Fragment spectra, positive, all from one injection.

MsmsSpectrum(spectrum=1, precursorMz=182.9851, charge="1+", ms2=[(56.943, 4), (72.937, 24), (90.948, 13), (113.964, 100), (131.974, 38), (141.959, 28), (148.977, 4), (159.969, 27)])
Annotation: Reads as inorganic or metal-containing ion. Estimated probability 0.80. Elutes at 2.0 min.

MsmsSpectrum(spectrum=2, precursorMz=295.0776, charge="1+", ms2=[(58.996, 9, "C2H3S+"), (84.081, 5, "C5H10N+"), (86.096, 6, "C5H12N+"), (86.990, 7, "C3H3OS+"), (108.011, 27, "C2H6NO2S+"), (120.080, 2), (126.022, 41, "C2H8NO3S+"), (142.069, 16, "C7H12NS+"), (193.994, 7, "C5H8NO3S2+"), (211.984, 3), (212.005, 75, "C5H10NO4S2+ (C5H9N lost)"), (213.008, 3), (295.078, 100, "precursor")])
Annotation: C10H19N2O4S2+; most likely C10H18N2O4S2 as [M+H]+. No structure assigned. Likely class: Carboxylic acids and derivatives. Estimated probability 0.80. Elutes at 2.0 min.
Possible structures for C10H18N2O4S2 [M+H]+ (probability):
- CCC(C)C1=NC(C(=O)NCCS(=O)(=O)O)CS1, p=0.48
- other, p=0.52

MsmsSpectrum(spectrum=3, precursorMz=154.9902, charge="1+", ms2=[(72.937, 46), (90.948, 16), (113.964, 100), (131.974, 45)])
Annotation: Reads as inorganic or metal-containing ion. Estimated probability 0.80. Elutes at 2.1 min.

MsmsSpectrum(spectrum=4, precursorMz=370.2339, charge="1+", ms2=[(84.081, 2), (86.097, 3, "C5H12N+"), (95.060, 4, "C5H7N2+"), (110.071, 46, "C5H8N3+"), (111.075, 3), (112.087, 6, "C5H10N3+"), (156.077, 21, "C6H10N3O2+"), (324.228, 22, "C17H30N3O3+ (CH2O2 lost)"), (325.229, 4), (370.234, 100, "precursor")])
Annotation: Ion formula probably C18H32N3O5+. Likely class: Carboxylic acids and derivatives. Estimated probability 0.84. Elutes at 2.1 min.

MsmsSpectrum(spectrum=5, precursorMz=330.2383, charge="1+", ms2=[(72.081, 100, "C4H10N+"), (73.084, 4), (86.097, 9, "C5H12N+"), (151.075, 4), (171.149, 71, "C9H19N2O+"), (172.153, 8), (185.165, 4, "C10H21N2O+"), (199.144, 34, "C10H19N2O2+"), (207.124, 4), (231.171, 7, "C11H23N2O3+ (C5H9NO lost)"), (253.107, 6), (313.127, 3)])
Annotation: C16H32N3O4+; most likely C16H31N3O4 as [M+H]+. No structure assigned. Estimated probability 0.98. Elutes at 2.1 min.
Possible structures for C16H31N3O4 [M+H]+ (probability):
- Val-Val-Leu, CC(C)CC(NC(=O)C(NC(=O)C(N)C(C)C)C(C)C)C(=O)O, p=0.29
- Val-Val-Ile, CCC(C)C(NC(=O)C(NC(=O)C(N)C(C)C)C(C)C)C(=O)O, p=0.18
- other, p=0.53

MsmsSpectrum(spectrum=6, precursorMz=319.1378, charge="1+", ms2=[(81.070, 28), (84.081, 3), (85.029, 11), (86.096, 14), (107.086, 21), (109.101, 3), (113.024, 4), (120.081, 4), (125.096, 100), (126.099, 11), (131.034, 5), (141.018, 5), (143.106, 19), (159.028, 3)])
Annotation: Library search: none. No confident formula. Mass differences fit C6H8O6 to 143.106. By mass alone: 107.086 C8H11+, 86.096 C5H12N+, 85.029 C4H5O2+, 81.070 C6H9+. Elutes at 2.1 min.

MsmsSpectrum(spectrum=7, precursorMz=432.2807, charge="1+", ms2=[(84.081, 4), (86.097, 6), (87.044, 5, "C4H7O2+"), (89.060, 100, "C4H9O2+ (*CCOCCO)"), (90.063, 4), (110.072, 7), (133.086, 67, "C6H13O3+ (*CCOCCOCCO)"), (134.089, 5), (177.112, 15, "C8H17O4+ (*CCOCCOCCOCCO)"), (221.139, 3), (415.254, 12, "C18H39O10+ (NH3 lost)"), (416.257, 4)])
Annotation: Likely Nonaethylene glycol, OCCOCCOCCOCCOCCOCCOCCOCCOCCO (C18H38O10, [M+NH4]+). Estimated probability 0.86. Elutes at 2.2 min.
Possible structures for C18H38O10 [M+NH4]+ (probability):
- Nonaethylene glycol, OCCOCCOCCOCCOCCOCCOCCOCCOCCO, p=0.86
- other, p=0.14

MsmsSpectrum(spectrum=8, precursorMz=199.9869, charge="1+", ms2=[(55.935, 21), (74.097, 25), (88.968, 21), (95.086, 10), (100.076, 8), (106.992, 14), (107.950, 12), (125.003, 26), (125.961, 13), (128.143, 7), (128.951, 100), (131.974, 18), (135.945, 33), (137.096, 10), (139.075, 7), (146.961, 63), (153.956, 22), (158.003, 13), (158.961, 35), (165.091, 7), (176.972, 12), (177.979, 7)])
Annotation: Reads as inorganic or metal-containing ion. Estimated probability 0.80. Elutes at 2.2 min.

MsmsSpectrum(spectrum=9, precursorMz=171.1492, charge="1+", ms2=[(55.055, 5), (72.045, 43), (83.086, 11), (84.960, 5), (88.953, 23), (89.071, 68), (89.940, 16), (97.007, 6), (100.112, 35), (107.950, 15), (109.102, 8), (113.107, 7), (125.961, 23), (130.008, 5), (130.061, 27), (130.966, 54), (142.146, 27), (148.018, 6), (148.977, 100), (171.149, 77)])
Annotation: Ion formula probably C9H19N2O+. Elutes at 2.2 min.

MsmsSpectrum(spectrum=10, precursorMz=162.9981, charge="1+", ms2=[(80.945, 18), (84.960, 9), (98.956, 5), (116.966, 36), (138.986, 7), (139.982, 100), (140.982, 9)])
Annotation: Reads as inorganic or metal-containing ion. Estimated probability 0.80. Elutes at 2.3 min.

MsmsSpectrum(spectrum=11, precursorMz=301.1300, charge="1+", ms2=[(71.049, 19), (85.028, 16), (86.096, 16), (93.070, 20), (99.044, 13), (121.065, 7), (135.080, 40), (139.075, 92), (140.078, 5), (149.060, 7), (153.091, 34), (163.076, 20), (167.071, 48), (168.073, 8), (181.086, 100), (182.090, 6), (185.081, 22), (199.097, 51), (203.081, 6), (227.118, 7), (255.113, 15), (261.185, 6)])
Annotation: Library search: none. Formula candidates: C15H17N4O3+ (92% of fragment height). By mass alone: 93.070 C7H9+, 86.096 C5H12N+, 85.028 C4H5O2+. Often a marker: 86.096 (leucine or isoleucine immonium); isomers are possible. Elutes at 2.3 min.

MsmsSpectrum(spectrum=12, precursorMz=323.1599, charge="1+", ms2=[(124.076, 23, "C7H10NO+"), (136.076, 9, "C8H10NO+"), (164.071, 100, "C9H10NO2+"), (165.074, 9), (182.081, 84, "C9H12NO3+"), (183.085, 8)])
Annotation: Ion formula probably C16H23N2O5+. Estimated probability 0.51. Elutes at 2.4 min.

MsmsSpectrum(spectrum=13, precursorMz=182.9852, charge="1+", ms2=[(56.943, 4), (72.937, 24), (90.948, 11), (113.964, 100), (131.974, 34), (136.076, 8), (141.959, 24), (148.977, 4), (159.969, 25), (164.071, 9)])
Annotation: Reads as inorganic or metal-containing ion. Estimated probability 0.80. Elutes at 2.4 min.

MsmsSpectrum(spectrum=14, precursorMz=404.2307, charge="1+", ms2=[(70.065, 13, "C4H8N+"), (72.081, 6, "C4H10N+"), (81.070, 10, "C6H9+"), (84.081, 6, "C5H10N+"), (86.096, 13, "C5H12N+"), (120.081, 11, "C8H10N+"), (135.081, 12, "C9H11O+"), (142.123, 36, "C8H16NO+"), (153.091, 6, "C9H13O2+"), (161.132, 12, "C12H17+"), (170.117, 13, "C9H16NO2+"), (181.086, 14, "C10H13O3+"), (188.128, 28, "C9H18NO3+"), (196.096, 10, "C10H14NO3+"), (206.153, 10, "C13H20NO+"), (224.164, 100, "C13H22NO2+"), (225.168, 15), (242.175, 95, "C13H24NO3+"), (243.178, 11), (270.170, 18, "C14H24NO4+"), (288.179, 34, "C14H26NO5+"), (404.227, 31, "precursor")])
Annotation: C19H34NO8+; most likely C19H33NO8 as [M+H]+. No structure assigned. Estimated probability 0.82. Elutes at 2.4 min.

MsmsSpectrum(spectrum=15, precursorMz=344.2567, charge="1+", ms2=[(72.081, 52, "C4H10N+"), (86.097, 100, "C5H12N+"), (87.100, 4), (89.060, 9), (120.081, 9, "C8H10N+"), (125.910, 5), (133.086, 10), (145.101, 5, "C11H13+"), (151.075, 6, "C9H11O2+"), (159.093, 5, "C10H11N2+"), (170.060, 8, "C11H8NO+"), (185.165, 46, "C10H21N2O+"), (186.168, 6), (189.049, 5), (199.180, 8, "C11H23N2O+"), (213.159, 28, "C11H21N2O2+"), (223.031, 5), (245.188, 8, "C12H25N2O3+ (C5H9NO lost)"), (251.190, 5), (309.962, 5)])
Annotation: [M+H]+ of C17H33N3O4; a weak lead is Val-Leu-Ile, CCC(C)C(NC(=O)C(CC(C)C)NC(=O)C(N)C(C)C)C(=O)O or something close to it. Estimated probability 0.51. Elutes at 2.4 min.
Possible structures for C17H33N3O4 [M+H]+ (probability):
- Val-Ile-Ile, CCC(C)C(NC(=O)C(NC(=O)C(N)C(C)C)C(C)CC)C(=O)O, p=0.06
- Val-Ile-Leu, CCC(C)C(NC(=O)C(N)C(C)C)C(=O)NC(CC(C)C)C(=O)O, p=0.04
- Val-Leu-Ile, CCC(C)C(NC(=O)C(CC(C)C)NC(=O)C(N)C(C)C)C(=O)O, p=0.03
- other, p=0.87

MsmsSpectrum(spectrum=16, precursorMz=439.1865, charge="1+", ms2=[(70.065, 7, "C4H8N+"), (72.081, 63, "C4H10N+"), (86.097, 16, "C5H12N+"), (98.060, 4), (147.044, 17, "C9H7O2+"), (201.055, 100, "C12H9O3+"), (202.058, 9), (204.102, 18, "C12H14NO2+"), (256.060, 56, "C14H10NO4+"), (257.064, 10), (291.065, 15, "C18H11O4+"), (292.202, 6), (297.109, 6, "C13H17N2O6+"), (298.107, 17, "C17H16NO4+"), (323.091, 80, "C19H15O5+"), (324.095, 17), (394.165, 6, "C23H24NO5+ (CH3NO lost)"), (422.160, 52, "C24H24NO6+ (NH3 lost)"), (423.164, 13), (439.187, 76, "precursor")])
Annotation: C24H27N2O6+; most likely C24H26N2O6 as [M+H]+. No structure assigned. Estimated probability 0.86. Elutes at 2.4 min.

MsmsSpectrum(spectrum=17, precursorMz=194.1175, charge="1+", ms2=[(58.066, 16, "C3H8N+"), (89.060, 3), (107.049, 3, "C7H7O+ (C4H9NO lost)"), (109.958, 2), (135.044, 48, "C8H7O2+ (C3H9N lost)"), (136.047, 5), (138.066, 10), (138.128, 2, "C9H16N+ (C2O2 lost)"), (170.973, 2), (194.118, 100, "precursor")])
Annotation: C11H16NO2+; most likely C11H16NO2 as [M]+. No structure assigned. Estimated probability 0.85. Elutes at 2.5 min.
Possible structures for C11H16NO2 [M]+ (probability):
- (4-carboxyphenyl)methyl-trimethylazanium, C[N+](C)(C)Cc1ccc(C(=O)O)cc1, p=0.55
- (3-carboxyphenyl)methyl-trimethylazanium, C[N+](C)(C)Cc1cccc(C(=O)O)c1, p=0.06
- other, p=0.39

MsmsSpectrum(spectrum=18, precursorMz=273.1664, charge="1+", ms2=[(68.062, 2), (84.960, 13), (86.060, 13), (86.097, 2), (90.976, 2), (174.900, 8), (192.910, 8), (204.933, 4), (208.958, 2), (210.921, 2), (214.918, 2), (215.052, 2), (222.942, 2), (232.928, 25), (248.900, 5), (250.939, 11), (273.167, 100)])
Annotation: Reads as inorganic or metal-containing ion. This scan alone may not settle the call. Estimated probability 0.77. Elutes at 2.5 min.

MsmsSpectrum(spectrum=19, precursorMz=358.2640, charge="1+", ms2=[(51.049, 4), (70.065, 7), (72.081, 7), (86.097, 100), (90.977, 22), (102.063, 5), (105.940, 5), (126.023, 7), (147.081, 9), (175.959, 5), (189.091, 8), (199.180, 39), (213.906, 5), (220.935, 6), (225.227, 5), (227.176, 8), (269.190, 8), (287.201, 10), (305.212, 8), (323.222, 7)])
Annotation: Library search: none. No confident formula. By mass alone: 86.097 C5H12N+, 72.081 C4H10N+, 70.065 C4H8N+. Often a marker: 86.097 (leucine or isoleucine immonium); isomers are possible. Elutes at 2.5 min.

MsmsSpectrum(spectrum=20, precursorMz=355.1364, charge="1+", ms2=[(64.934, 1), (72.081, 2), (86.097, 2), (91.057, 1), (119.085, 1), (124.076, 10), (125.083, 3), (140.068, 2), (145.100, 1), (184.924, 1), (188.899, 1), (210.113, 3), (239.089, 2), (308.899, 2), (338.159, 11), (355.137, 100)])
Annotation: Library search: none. No confident formula. By mass alone: 119.085 C9H11+, 86.097 C5H12N+, 72.081 C4H10N+. Often a marker: 86.097 (leucine or isoleucine immonium); isomers are possible. Elutes at 2.5 min.

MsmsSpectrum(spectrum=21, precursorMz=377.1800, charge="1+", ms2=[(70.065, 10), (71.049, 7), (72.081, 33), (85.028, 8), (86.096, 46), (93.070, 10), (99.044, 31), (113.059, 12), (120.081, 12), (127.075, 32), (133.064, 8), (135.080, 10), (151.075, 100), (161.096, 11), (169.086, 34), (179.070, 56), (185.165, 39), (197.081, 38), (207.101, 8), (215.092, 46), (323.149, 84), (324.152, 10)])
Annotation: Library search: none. No confident formula. Mass differences fit 3 H2O to 323.149. By mass alone: 120.081 C8H10N+, 93.070 C7H9+, 86.096 C5H12N+, 85.028 C4H5O2+, 72.081 C4H10N+, 70.065 C4H8N+. Often a marker: 86.096 (leucine or isoleucine immonium); isomers are possible. Elutes at 2.6 min.

MsmsSpectrum(spectrum=22, precursorMz=303.1680, charge="1+", ms2=[(124.076, 24, "C7H10NO+"), (138.091, 3), (180.102, 100, "C10H14NO2+"), (181.105, 13), (303.170, 4, "precursor")])
Annotation: Ion formula probably C17H23N2O3+. Estimated probability 0.53. Elutes at 2.6 min.

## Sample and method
Source: Mus musculus
MS platform: Q Exactive
Preparation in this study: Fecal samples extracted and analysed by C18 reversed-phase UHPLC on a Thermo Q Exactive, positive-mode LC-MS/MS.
Sample: time: before sleep disruption; medium: high-fat diet; treatment: control (no sleep disruption); latitude and longitude as deposited: 42.06 N, 87.67 W; method: C18 RP UHPLC, Q Exactive, positive mode; strain: C57BL/6N; material: feces
Study: ONR MouseStudy
Keywords: Sleep Disruption
